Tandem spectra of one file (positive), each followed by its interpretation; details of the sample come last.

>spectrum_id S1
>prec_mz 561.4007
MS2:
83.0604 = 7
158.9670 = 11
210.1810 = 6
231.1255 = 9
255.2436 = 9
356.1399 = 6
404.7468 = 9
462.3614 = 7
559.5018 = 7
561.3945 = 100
Tentative composition C28H58NaO9+. This scan alone may not settle the call. RT = 402 s

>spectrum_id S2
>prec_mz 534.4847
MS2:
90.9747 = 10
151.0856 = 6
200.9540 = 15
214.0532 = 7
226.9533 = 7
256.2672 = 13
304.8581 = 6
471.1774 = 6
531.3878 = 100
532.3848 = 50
Tentative composition C32H65NNaO3+. Another ion of the same compound would help confirm this. Much of the strong signal is not assigned to this ion. RT = 404 s

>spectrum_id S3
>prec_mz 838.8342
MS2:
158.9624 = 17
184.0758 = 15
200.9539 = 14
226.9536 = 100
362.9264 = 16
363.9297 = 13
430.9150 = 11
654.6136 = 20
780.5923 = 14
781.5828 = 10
Probably not a sample metabolite as such: salt cluster ion, C12H8O20F6Na11+. This scan alone may not settle the call. RT = 405 s

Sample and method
Mass spectrometer: maXis
Study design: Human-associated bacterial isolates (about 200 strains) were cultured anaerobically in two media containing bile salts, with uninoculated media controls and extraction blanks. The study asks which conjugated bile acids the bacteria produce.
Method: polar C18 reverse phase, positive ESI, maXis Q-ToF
Run type: pooled QC
Project: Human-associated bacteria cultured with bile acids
